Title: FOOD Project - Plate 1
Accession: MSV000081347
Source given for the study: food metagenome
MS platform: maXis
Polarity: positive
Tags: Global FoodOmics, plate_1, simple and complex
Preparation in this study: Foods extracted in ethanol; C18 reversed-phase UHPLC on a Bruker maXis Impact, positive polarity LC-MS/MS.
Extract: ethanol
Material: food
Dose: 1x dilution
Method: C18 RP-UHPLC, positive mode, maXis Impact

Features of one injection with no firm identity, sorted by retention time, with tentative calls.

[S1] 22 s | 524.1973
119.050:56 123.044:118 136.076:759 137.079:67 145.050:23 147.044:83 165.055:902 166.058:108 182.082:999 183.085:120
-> Best ion formula, uncertain: C18H26N11O8+. This ion alone may not settle the call. Confidence 0.57.
Fragment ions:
  182.082 = C9H12NO3+
  165.055 = C9H9O3+
  147.044 = C9H7O2+
  136.076 = C8H10NO+
  123.044 = C7H7O2+
  119.050 = C8H7O+

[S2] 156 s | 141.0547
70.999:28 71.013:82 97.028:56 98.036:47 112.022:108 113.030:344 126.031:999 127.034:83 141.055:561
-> Tentatively Ethyl maltol, CCc1occc(=O)c1O or a related isomer (C7H8O3, [M+H]+). Class: Pyrans. Confidence 0.62.
Fragment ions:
  141.055 = precursor
  97.028 = C5H5O2+ loss of C2H4O
  71.013 = C3H3O2+ loss of C4H6O
Structure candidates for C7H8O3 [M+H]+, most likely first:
  Ethyl maltol, CCc1occc(=O)c1O, p=0.34
  3-Methoxy-2-methyl-4H-pyran-4-one, COc1c(C)occc1=O, p=0.08
  something else, p=0.58

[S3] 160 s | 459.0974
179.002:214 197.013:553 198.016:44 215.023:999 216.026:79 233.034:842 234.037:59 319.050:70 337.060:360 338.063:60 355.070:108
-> Formula candidates: C19H23O11S+ 0.22.

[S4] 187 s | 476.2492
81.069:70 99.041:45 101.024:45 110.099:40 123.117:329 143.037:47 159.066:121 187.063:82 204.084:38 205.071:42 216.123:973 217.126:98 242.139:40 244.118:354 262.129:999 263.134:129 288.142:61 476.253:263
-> Formula candidates: C26H38NO5S+ 0.24. Fragments with one fitting formula: 123.117 C9H15+.

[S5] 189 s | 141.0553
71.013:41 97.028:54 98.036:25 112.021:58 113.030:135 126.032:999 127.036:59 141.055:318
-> Tentatively Ethyl maltol, CCc1occc(=O)c1O or a related isomer (C7H8O3, [M+H]+). Class: Pyrans. Confidence 0.62.
Fragment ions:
  141.055 = precursor
  97.028 = C5H5O2+ loss of C2H4O
  71.013 = C3H3O2+ loss of C4H6O
Structure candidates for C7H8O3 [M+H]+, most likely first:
  Ethyl maltol, CCc1occc(=O)c1O, p=0.34
  3-Methoxy-2-methyl-4H-pyran-4-one, COc1c(C)occc1=O, p=0.08
  something else, p=0.58

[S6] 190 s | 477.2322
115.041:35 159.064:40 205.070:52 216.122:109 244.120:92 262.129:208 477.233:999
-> The ion is C20H38NaO11+. This ion alone may not settle the call.

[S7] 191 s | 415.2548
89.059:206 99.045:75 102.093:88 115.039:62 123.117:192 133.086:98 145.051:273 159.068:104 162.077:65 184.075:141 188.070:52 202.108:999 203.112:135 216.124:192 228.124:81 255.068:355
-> Best ion formula, uncertain: C18H39O10+. Some main peaks are unassigned, so the spectrum may be mixed.

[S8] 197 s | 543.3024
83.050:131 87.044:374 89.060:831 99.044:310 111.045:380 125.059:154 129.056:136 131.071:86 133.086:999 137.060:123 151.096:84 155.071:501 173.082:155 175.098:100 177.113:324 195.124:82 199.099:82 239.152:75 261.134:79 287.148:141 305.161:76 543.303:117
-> Likely formula C24H46O13 ([M+H]+, ion C24H47O13+). Confidence 0.89.
Fragment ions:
  543.303 = precursor
  305.161 = C14H25O7+
  287.148 = C14H23O6+
  261.134 = C12H21O6+
  239.152 = C10H23O6+
  199.099 = C10H15O4+
  195.124 = C8H19O5+
  177.113 = C8H17O4+
  175.098 = C8H15O4+
  173.082 = C8H13O4+
  155.071 = C8H11O3+
  151.096 = C6H15O4+
  137.060 = C8H9O2+
  133.086 = C6H13O3+
  131.071 = C6H11O3+
  129.056 = C6H9O3+
  125.059 = C7H9O2+
  111.045 = C6H7O2+
  99.044 = C5H7O2+
  89.060 = C4H9O2+
  87.044 = C4H7O2+
  83.050 = C5H7O+
Structure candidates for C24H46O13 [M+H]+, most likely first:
  OCCOCCOCCOCCOCCOC1COC2C(OCCOCCOCCOCCO)COC12 (in silico), p=0.09
  O=C(O)CCCCC(=O)OCCOCCOCCOCCOCCOCCOCCOCCOCCO, p=0.04
  something else, p=0.87
